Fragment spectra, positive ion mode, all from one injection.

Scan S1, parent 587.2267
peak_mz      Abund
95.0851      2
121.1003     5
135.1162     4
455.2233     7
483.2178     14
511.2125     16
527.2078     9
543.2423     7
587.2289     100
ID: Low-mass fragments fit 135.1162 C10H15+, 95.0851 C7H11+. No formula scored well. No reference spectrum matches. tR 1006 s.

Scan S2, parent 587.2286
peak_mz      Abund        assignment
107.0851     2            C8H11+
121.1006     6            C9H13+
135.1163     5            C10H15+
147.0803     3            C10H11O+
455.2217     6
483.2184     14           C22H36NaO10+
511.2119     14
527.2071     7            C23H36NaO12+ loss of C2H4O2
529.2205     3
543.2390     6            C24H40NaO12+ loss of CO2
567.4157     4
587.2269     100          C25H40NaO14+ precursor
ID: Tentative composition C25H40NaO14+. A better scan would help confirm this. Confidence 0.77. tR 1008 s.

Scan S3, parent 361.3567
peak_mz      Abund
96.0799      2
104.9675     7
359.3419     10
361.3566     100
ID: Tentative composition C24H45N2+. tR 1009 s.

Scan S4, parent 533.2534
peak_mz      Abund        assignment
471.2540     4            C32H31N4+ loss of CH2O3
500.2201     13           C32H28N4O2+•
505.2600     7            C32H33N4O2+ loss of CO
515.2444     65           C33H31N4O2+ loss of H2O
533.2534     100          C33H33N4O3+ precursor
ID: C33H33N4O3+; most likely C33H32N4O3 as [M+H]+. No structure assigned. Confidence 0.80. tR 1010 s.

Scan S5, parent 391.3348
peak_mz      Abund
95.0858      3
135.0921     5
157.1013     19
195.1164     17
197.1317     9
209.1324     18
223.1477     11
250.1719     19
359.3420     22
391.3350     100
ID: Low-mass fragments fit 157.1013 C12H13+, 95.0858 C7H11+. No formula scored well. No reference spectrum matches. tR 1010 s.

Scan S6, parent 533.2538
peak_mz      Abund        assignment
471.2531     4            C32H31N4+ loss of CH2O3
487.2504     4
500.2217     13
515.2444     64           C33H31N4O2+ loss of H2O
533.2542     100          C33H33N4O3+ precursor
ID: C33H33N4O3+; most likely C33H32N4O3 as [M+H]+. No structure assigned. Class: Tetrapyrroles and derivatives. Confidence 0.80. tR 1011 s.

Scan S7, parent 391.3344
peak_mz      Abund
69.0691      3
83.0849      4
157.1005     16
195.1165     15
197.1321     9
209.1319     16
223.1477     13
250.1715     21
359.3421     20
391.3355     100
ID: Low-mass fragments fit 157.1005 C12H13+, 83.0849 C6H11+. No formula scored well. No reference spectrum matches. tR 1011 s.

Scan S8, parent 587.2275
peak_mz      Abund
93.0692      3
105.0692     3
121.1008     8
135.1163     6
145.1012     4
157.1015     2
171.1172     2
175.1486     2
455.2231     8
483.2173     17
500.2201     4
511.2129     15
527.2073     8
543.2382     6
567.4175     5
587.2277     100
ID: Precursor loses CO2 to 543.2382, C2H4O2 to 527.2073. Low-mass fragments fit 145.1012 C11H13+, 135.1163 C10H15+, 121.1008 C9H13+, 105.0692 C8H9+, 93.0692 C7H9+. No formula scored well. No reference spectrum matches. tR 1012 s.

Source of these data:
Organism or sample type: Orbicella faveolata
Instrument: impact II
Preparation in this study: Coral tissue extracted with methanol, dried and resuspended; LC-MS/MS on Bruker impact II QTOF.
Sample: material: coral tissue extract; health: healthy (SCTLD absent); treatment: epoxy; time: Fall; setting: ECA
Dataset: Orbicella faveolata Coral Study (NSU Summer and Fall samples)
